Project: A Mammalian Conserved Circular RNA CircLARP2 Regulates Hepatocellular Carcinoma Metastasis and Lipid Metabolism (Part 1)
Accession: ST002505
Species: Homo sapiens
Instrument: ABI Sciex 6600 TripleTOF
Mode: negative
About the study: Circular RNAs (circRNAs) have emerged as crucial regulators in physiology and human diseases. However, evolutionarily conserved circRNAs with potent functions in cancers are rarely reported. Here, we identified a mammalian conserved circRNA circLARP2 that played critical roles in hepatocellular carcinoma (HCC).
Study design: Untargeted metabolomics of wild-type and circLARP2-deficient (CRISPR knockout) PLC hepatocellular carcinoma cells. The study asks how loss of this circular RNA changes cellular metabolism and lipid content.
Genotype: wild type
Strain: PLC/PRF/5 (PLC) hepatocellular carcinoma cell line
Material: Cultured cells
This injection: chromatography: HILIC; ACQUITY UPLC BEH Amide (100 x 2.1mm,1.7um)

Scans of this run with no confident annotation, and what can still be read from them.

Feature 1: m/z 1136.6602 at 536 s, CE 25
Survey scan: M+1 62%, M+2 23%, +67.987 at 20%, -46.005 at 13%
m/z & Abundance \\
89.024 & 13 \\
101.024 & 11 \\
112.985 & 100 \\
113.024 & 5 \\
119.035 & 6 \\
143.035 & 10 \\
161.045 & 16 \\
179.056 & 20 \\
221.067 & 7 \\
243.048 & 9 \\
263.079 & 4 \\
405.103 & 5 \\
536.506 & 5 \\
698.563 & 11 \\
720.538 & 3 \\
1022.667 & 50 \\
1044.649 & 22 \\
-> The ion is C54H97F3NO20-. This ion alone may not settle the call.

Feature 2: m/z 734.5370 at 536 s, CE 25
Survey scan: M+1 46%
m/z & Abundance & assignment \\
152.996 & 4 &  \\
168.043 & 3 &  \\
225.187 & 47 & C14H25O2- \\
227.202 & 21 & C14H27O2- \\
241.218 & 7 & C15H29O2- \\
242.221 & 4 &  \\
251.836 & 3 &  \\
253.218 & 79 & C16H29O2- \\
255.234 & 5 & C16H31O2- \\
281.250 & 94 & C18H33O2- \\
282.254 & 9 &  \\
324.169 & 3 &  \\
410.270 & 8 & C19H41NO6P- \\
438.301 & 5 & C21H45NO6P- \\
466.327 & 4 &  \\
593.684 & 4 &  \\
674.518 & 100 &  \\
691.383 & 3 &  \\
-> Ion formula probably C39H77NO9P-. Likely class: Glycerophospholipids. (p = 0.86)

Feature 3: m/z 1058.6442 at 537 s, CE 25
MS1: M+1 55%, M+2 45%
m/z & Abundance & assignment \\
89.024 & 54 &  \\
97.029 & 5 & C5H5O2- \\
101.024 & 38 &  \\
112.985 & 7 &  \\
113.024 & 16 & C5H5O3- \\
119.035 & 16 & C4H7O4- \\
131.035 & 5 & C5H7O4- \\
143.035 & 32 & C6H7O4- \\
161.046 & 47 & C6H9O5- \\
179.056 & 69 & C6H11O6- \\
221.066 & 33 &  \\
263.079 & 17 & C10H15O8- \\
536.509 & 13 &  \\
550.160 & 6 &  \\
698.560 & 33 & C40H76NO8- \\
860.622 & 10 & C51H87ClNO7- \\
1022.666 & 100 & C52H96NO18- \\
1058.645 & 67 & C52H97ClNO18- precursor \\
-> Likely formula C52H97NO18 ([M+Cl]-, ion C52H97ClNO18-). Likely class: Sphingolipids. (p = 0.92).
Ranked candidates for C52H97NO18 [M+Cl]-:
  CCCCCCCCCCCCCC=CC(O)C(COC1OC(CO)C(OC2OC(CO)C(OC3OC(CO)C(O)C(O)C3O)C(O)C2O)C(O)C1O)NC(=O)CCCCCCCCCCCCCCC 22%
  CCCCCCCCCCCCCC=CC(O)C(COC1OC(COC2OC(COC3OC(CO)C(O)C(O)C3O)C(O)C(O)C2O)C(O)C(O)C1O)NC(=O)CCCCCCCCCCCCCCC 11%
  iGb3Cer d18:0/16:1, CCCCCCCCCC=CCCCCC(=O)NC(COC1OC(CO)C(OC2OC(CO)C(O)C(OC3OC(CO)C(O)C(O)C3O)C2O)C(O)C1O)C(O)CCCCCCCCCCCCCCC 4%
  CCCCCCCCCCCCC=CC(O)C(COC1OC(CO)C(OC2OC(CO)C(OC3OC(CO)C(O)C(O)C3O)C(O)C2O)C(O)C1O)NC(=O)CCCCCCCCCCCCCCCC 4%
  CCCCCCCCCCCCCCCC=CC(O)C(COC1OC(CO)C(OC2OC(CO)C(OC3OC(CO)C(O)C(O)C3O)C(O)C2O)C(O)C1O)NC(=O)CCCCCCCCCCCCC 3%
  something else 56%

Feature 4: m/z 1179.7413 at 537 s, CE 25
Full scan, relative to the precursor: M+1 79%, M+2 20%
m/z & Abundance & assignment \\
87.008 & 33 &  \\
101.024 & 4 &  \\
113.024 & 5 & C5H5O3- \\
126.056 & 3 &  \\
142.051 & 5 & C6H8NO3- \\
168.067 & 4 &  \\
179.057 & 3 &  \\
290.089 & 100 & C11H16NO8- \\
1150.897 & 3 &  \\
1179.744 & 31 & C59H107N2O21- precursor \\
-> Likely formula C59H108N2O21 ([M-H]-, ion C59H107N2O21-). Likely class: Sphingolipids. (p = 0.92).
Ranked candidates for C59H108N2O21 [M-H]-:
  GM3 d18:1/18:0, CCCCCCCCCCCCCC=CC(O)C(COC1OC(CO)C(OC2OC(CO)C(O)C(OC3(C(=O)O)CC(O)C(NC(C)=O)C(C(O)C(O)CO)O3)C2O)C(O)C1O)NC(=O)CCCCCCCCCCCCCCCCC 27%
  GM3 d20:1/16:0, CCCCCCCCCCCCCCCC=CC(O)C(COC1OC(CO)C(OC2OC(CO)C(O)C(OC3(C(=O)O)CC(O)C(NC(C)=O)C(C(O)C(O)CO)O3)C2O)C(O)C1O)NC(=O)CCCCCCCCCCCCCCC 13%
  CCCCCCCCCCCCCCCCC=CC(O)C(COC1OC(CO)C(OC2OC(CO)C(O)C(OC3(C(=O)O)CC(O)C(NC(C)=O)C(C(O)C(O)CO)O3)C2O)C(O)C1O)NC(=O)CCCCCCCCCCCCCC 4%
  CCCCCCCCCCCCCCCCCC=CC(O)C(COC1OC(CO)C(OC2OC(CO)C(O)C(OC3(C(=O)O)CC(O)C(NC(C)=O)C(C(O)C(O)CO)O3)C2O)C(O)C1O)NC(=O)CCCCCCCCCCCCC 4%
  CCCCCCCCCCC=CC(O)C(COC1OC(CO)C(OC2OC(CO)C(O)C(OC3(C(=O)O)CC(O)C(NC(C)=O)C(C(O)C(O)CO)O3)C2O)C(O)C1O)NC(=O)CCCCCCCCCCCCCCCCCCCC 3%
  something else 49%

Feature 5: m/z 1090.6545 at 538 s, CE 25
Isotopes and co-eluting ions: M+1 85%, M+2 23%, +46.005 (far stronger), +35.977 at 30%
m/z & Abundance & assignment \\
89.024 & 56 &  \\
101.024 & 51 &  \\
113.024 & 27 & C5H5O3- \\
119.034 & 21 &  \\
143.035 & 29 & C6H7O4- \\
161.045 & 60 & C6H9O5- \\
179.056 & 73 & C6H11O6- \\
221.068 & 29 & C8H13O7- \\
243.049 & 46 & C8H12NaO7- \\
263.078 & 17 & C10H15O8- \\
405.105 & 20 & C16H21O12- \\
536.509 & 21 &  \\
698.556 & 35 & C38H77NNaO8- \\
702.534 & 13 & C42H72NO7- \\
720.540 & 12 & C40H75NNaO8- \\
860.613 & 10 &  \\
1022.666 & 100 &  \\
1044.648 & 58 & C52H95NNaO18- \\
-> Ion formula probably C53H97NNaO20-. This ion alone may not settle the call. (p = 0.75)

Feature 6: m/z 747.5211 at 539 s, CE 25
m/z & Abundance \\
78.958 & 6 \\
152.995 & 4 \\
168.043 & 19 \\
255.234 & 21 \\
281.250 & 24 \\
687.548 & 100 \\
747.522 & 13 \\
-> The ion is C40H76O10P-. A better scan would help confirm this. The spectrum may be mixed.

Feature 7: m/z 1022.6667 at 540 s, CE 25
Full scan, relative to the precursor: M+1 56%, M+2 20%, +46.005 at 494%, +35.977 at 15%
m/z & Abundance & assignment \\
87.008 & 10 &  \\
89.024 & 84 &  \\
97.029 & 7 &  \\
101.024 & 75 &  \\
113.024 & 39 &  \\
119.034 & 29 & C4H7O4- \\
125.024 & 7 &  \\
131.034 & 10 & C5H7O4- \\
143.035 & 49 & C6H7O4- \\
161.045 & 72 & C6H9O5- \\
179.056 & 100 & C6H11O6- \\
221.067 & 54 & C8H13O7- \\
245.068 & 7 & C10H13O7- \\
263.078 & 23 & C10H15O8- \\
536.507 & 26 &  \\
698.562 & 46 & C40H76NO8- \\
860.615 & 14 & C46H86NO13- \\
1022.667 & 80 & C52H96NO18- precursor \\
-> Tentatively iGb3Cer d18:1/16:0, CCCCCCCCCCCCCC=CC(O)C(COC1OC(CO)C(OC2OC(CO)C(O)C(OC3OC(CO)C(O)C(O)C3O)C2O)C(O)C1O)NC(=O)CCCCCCCCCCCCCCC or a related isomer (C52H97NO18, [M-H]-). Likely class: Sphingolipids. (p = 0.53)

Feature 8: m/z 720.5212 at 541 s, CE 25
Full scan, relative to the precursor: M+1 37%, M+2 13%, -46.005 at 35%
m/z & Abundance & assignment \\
105.093 & 9 & C5H13O2- \\
114.038 & 8 &  \\
227.202 & 100 & C14H27O2- \\
241.218 & 8 & C15H29O2- \\
244.082 & 8 &  \\
255.234 & 59 & C16H31O2- \\
258.082 & 9 &  \\
395.168 & 8 &  \\
660.501 & 58 & C36H71NO7P- \\
720.524 & 28 & C38H75NO9P- precursor \\
-> Ion formula probably C38H75NO9P-. This ion alone may not settle the call. (p = 0.54)

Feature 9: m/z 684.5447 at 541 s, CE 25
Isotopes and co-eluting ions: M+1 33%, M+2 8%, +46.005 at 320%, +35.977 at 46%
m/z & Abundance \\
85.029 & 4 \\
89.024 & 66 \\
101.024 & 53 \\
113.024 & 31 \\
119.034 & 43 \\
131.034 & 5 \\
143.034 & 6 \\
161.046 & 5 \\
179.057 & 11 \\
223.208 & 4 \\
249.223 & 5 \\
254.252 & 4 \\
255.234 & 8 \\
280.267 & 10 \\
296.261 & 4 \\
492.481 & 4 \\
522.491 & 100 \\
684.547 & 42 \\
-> Likely formula C39H75NO8 ([M-H]-, ion C39H74NO8-).

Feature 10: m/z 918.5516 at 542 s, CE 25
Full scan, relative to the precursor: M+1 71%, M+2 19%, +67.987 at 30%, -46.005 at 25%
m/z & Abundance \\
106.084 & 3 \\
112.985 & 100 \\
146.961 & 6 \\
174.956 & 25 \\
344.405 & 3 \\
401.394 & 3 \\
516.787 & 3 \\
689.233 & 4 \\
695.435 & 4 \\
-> The ion is C48H82NNaO12P-. This ion alone may not settle the call.

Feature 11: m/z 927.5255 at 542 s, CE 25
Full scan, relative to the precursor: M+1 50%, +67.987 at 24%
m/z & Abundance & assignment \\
112.985 & 4 &  \\
128.956 & 3 &  \\
152.995 & 4 &  \\
188.828 & 4 &  \\
225.871 & 4 &  \\
241.012 & 19 &  \\
255.234 & 25 & C16H31O2- \\
283.268 & 4 &  \\
301.948 & 7 &  \\
305.248 & 25 & C18H34NaO2- \\
355.029 & 4 &  \\
391.226 & 9 &  \\
419.264 & 5 & C19H40NaO8- \\
553.281 & 10 & C25H46O11P- \\
859.536 & 100 &  \\
-> Ion formula probably C46H81NaO15P-. This ion alone may not settle the call. (p = 0.52)

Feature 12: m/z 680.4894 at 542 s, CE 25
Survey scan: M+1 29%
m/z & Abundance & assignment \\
224.071 & 18 & C7H15NO5P- \\
242.082 & 5 &  \\
301.949 & 10 &  \\
395.392 & 100 & C26H51O2- \\
395.445 & 9 &  \\
620.471 & 67 &  \\
-> A weak lead: LPC 26:0, C34H70NO7P, [M+HCOO]-. (p = 0.60)

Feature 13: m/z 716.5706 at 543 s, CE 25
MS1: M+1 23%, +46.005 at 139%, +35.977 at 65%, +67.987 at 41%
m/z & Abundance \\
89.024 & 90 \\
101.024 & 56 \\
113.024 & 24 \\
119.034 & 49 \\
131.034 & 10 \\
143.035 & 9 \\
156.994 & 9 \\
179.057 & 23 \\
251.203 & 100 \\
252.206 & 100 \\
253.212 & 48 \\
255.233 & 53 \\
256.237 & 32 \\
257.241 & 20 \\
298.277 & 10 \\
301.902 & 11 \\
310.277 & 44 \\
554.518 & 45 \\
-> The ion is C40H78NO9-.

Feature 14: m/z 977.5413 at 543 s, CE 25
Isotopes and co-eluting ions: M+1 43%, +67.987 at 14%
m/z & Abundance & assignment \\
152.995 & 6 &  \\
223.001 & 6 & C4H9NaO7P- \\
241.012 & 21 &  \\
283.265 & 14 & C18H35O2- \\
327.235 & 13 & C22H31O2- \\
419.258 & 12 &  \\
533.300 & 4 &  \\
581.312 & 7 &  \\
736.378 & 4 &  \\
872.554 & 4 &  \\
909.555 & 100 & C49H82O13P- \\
-> A weak lead: PI 40:6, C49H83O13P, [M-H+HCOONa]-. This ion alone may not settle the call. (p = 0.68)

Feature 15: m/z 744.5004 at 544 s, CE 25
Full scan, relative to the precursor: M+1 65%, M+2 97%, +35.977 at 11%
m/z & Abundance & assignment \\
76.074 & 3 &  \\
78.958 & 6 &  \\
196.038 & 6 & C5H11NO5P- \\
229.197 & 8 & C17H25- \\
237.186 & 6 &  \\
244.121 & 3 &  \\
255.234 & 4 &  \\
281.250 & 8 & C18H33O2- \\
283.244 & 46 & C21H31- \\
301.905 & 6 &  \\
327.234 & 100 & C22H31O2- \\
416.259 & 11 & C21H39NO5P- \\
434.271 & 32 & C28H36NO3- \\
495.010 & 4 &  \\
678.198 & 3 &  \\
744.497 & 24 & C43H71NO7P- precursor \\
-> A weak lead: PE O-38:8, C43H72NO7P, [M-H]-. (p = 0.58)
